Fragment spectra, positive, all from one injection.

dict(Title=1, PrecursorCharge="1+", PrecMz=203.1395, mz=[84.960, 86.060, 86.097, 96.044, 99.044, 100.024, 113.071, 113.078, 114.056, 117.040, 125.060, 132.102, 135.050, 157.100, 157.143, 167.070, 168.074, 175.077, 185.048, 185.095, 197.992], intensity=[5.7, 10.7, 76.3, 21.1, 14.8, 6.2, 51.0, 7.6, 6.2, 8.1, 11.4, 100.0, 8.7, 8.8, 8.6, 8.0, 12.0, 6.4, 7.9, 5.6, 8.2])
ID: Ion C9H19N2O3+, likely [M+H]+ of C9H18N2O3; structure open. It comes off at 38 s.
Structure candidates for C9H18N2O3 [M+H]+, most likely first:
  0.20 Ala-Ile, CCC(C)C(NC(=O)C(C)N)C(=O)O
  0.08 Ala-Leu, CC(C)CC(NC(=O)C(C)N)C(=O)O
  0.72 something else
Annotated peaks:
  86.060: C4H8NO+ (loss of C5H11NO2)
  86.097: C5H12N+ (loss of C4H7NO3)
  96.044: C5H6NO+ (loss of C4H13NO2)
  99.044: C5H7O2+ (loss of C4H12N2O)
  113.071: C5H9N2O+ (loss of C4H10O2)
  114.056: C5H8NO2+ (loss of C4H11NO)
  125.060: C7H9O2+ (loss of C2H10N2O)
  132.102: C6H14NO2+ (loss of C3H5NO)

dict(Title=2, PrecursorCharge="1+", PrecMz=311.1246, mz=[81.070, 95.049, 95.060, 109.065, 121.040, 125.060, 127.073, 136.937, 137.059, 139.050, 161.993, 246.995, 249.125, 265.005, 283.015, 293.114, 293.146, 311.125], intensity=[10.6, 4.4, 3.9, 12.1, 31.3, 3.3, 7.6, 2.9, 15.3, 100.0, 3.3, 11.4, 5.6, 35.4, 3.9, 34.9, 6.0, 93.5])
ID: Mass differences fit H2O to 293.114. Low-mass fragments fit 139.050 C6H7N2O2+, 109.065 C7H9O+, 81.070 C6H9+. It comes off at 46 s.

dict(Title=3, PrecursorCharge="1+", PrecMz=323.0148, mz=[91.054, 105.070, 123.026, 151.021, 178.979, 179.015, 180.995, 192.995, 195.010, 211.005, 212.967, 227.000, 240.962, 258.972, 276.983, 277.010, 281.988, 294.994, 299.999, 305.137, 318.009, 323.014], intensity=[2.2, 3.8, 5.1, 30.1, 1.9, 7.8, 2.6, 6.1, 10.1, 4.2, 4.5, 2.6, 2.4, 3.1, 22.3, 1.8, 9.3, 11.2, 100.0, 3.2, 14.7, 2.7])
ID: Reads as iron adduct ion (FeC12H15N2O3S+). It comes off at 104 s.

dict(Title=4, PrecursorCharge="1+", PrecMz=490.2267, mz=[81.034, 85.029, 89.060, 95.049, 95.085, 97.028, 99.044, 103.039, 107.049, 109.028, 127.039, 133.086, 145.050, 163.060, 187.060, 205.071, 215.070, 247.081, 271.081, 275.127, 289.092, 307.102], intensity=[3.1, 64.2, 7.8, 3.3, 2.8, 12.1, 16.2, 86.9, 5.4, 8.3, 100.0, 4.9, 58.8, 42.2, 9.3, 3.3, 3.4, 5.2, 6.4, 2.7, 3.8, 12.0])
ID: [M+NH4]+ of C22H32O11; a weak lead is CC(CCc1ccc(O)cc1)OC1OC(COC(=O)CC(C)(O)CC(=O)O)C(O)C(O)C1O or something close to it. It comes off at 181 s.
Structure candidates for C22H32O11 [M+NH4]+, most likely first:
  0.24 CC(CCc1ccc(O)cc1)OC1OC(COC(=O)CC(C)(O)CC(=O)O)C(O)C(O)C1O
  0.76 something else
Annotated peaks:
  85.029: C4H5O2+
  89.060: C4H9O2+
  97.028: C5H5O2+
  99.044: C5H7O2+
  103.039: C4H7O3+
  107.049: C7H7O+
  109.028: C6H5O2+
  127.039: C6H7O3+
  133.086: C6H13O3+
  145.050: C6H9O4+
  163.060: C6H11O5+
  187.060: C8H11O5+
  247.081: C10H15O7+
  271.081: C12H15O7+
  307.102: C12H19O9+ (loss of C10H17NO2)

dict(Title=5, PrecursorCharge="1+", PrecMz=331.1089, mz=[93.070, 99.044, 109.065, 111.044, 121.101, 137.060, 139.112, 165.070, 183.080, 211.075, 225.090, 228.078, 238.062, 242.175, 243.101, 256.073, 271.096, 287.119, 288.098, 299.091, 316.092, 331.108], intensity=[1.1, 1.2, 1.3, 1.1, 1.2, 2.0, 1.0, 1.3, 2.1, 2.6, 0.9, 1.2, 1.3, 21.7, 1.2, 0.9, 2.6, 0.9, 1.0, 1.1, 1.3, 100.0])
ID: Low-mass fragments fit 121.101 C9H13+, 109.065 C7H9O+, 99.044 C5H7O2+. It comes off at 199 s.

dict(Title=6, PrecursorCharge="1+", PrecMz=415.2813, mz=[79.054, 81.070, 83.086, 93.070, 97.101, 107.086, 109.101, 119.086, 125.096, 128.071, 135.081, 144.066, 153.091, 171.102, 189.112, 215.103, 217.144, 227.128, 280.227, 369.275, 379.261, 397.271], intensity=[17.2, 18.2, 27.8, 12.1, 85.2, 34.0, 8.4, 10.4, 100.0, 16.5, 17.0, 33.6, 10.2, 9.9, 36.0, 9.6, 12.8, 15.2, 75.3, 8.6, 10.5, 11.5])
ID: Best ion formula, uncertain: C21H39N2O6+. This scan alone may not settle the call. It comes off at 301 s.
Annotated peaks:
  79.054: C6H7+
  81.070: C6H9+
  83.086: C6H11+
  93.070: C7H9+
  97.101: C7H13+
  107.086: C8H11+
  109.101: C8H13+
  119.086: C9H11+
  125.096: C8H13O+
  128.071: C6H10NO2+
  135.081: C9H11O+
  144.066: C6H10NO3+
  153.091: C9H13O2+
  171.102: C9H15O3+
  189.112: C9H17O4+
  215.103: C9H15N2O4+
  217.144: C11H21O4+ (loss of C10H18N2O2)
  227.128: C12H19O4+ (loss of C9H20N2O2)
  280.227: C17H30NO2+ (loss of C4H9NO4)
  369.275: C20H37N2O4+ (loss of CH2O2)
  397.271: C21H37N2O5+ (loss of H2O)

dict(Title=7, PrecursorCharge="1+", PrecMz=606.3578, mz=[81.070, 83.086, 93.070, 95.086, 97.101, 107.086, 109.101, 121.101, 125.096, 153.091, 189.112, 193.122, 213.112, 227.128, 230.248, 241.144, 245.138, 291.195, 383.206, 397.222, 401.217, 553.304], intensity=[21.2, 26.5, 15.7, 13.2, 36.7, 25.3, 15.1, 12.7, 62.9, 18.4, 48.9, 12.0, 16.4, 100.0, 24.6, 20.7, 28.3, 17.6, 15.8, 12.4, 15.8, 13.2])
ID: Low-mass fragments fit 125.096 C8H13O+, 121.101 C9H13+, 109.101 C8H13+, 107.086 C8H11+, 97.101 C7H13+, 95.086 C7H11+, 93.070 C7H9+, 83.086 C6H11+, 81.070 C6H9+. It comes off at 305 s.

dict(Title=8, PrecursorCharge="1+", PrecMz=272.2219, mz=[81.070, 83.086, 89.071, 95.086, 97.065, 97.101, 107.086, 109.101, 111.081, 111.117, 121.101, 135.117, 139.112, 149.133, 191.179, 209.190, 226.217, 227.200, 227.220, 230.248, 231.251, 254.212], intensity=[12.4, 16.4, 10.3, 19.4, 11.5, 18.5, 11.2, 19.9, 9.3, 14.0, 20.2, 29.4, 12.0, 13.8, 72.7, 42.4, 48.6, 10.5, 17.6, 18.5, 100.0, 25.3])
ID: Ion formula C15H30NO3+; adduct and structure open. It comes off at 311 s.
Annotated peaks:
  81.070: C6H9+ (loss of C9H21NO3)
  83.086: C6H11+ (loss of C9H19NO3)
  95.086: C7H11+ (loss of C8H19NO3)
  97.065: C6H9O+ (loss of C9H21NO2)
  97.101: C7H13+ (loss of C8H17NO3)
  107.086: C8H11+ (loss of C7H19NO3)
  109.101: C8H13+ (loss of C7H17NO3)
  111.081: C7H11O+ (loss of C8H19NO2)
  111.117: C8H15+ (loss of C7H15NO3)
  121.101: C9H13+ (loss of C6H17NO3)
  135.117: C10H15+ (loss of C5H15NO3)
  139.112: C9H15O+ (loss of C6H15NO2)
  149.133: C11H17+ (loss of C4H13NO3)
  191.179: C14H23+ (loss of CH7NO3)
  209.190: C14H25O+ (loss of CH5NO2)
  226.217: C14H28NO+ (loss of CH2O2)
  227.200: C14H27O2+ (loss of CH3NO)
  254.212: C15H28NO2+ (loss of H2O)

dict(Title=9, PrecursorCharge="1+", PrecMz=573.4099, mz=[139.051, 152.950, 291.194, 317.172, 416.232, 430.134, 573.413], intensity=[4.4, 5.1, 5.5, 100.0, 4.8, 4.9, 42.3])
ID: Ion C33H58NaO6+, likely [M+Na]+ of C33H58O6; structure open. This ion alone may not settle the call. It comes off at 514 s.
Annotated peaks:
  291.194: C16H28NaO3+
  317.172: C17H26NaO4+
  573.413: C33H58NaO6+ (precursor)

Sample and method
Study organism: Homo sapiens
MS platform: Q Exactive
This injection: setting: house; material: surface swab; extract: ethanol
Data set: Homechem LCMS data
MassIVE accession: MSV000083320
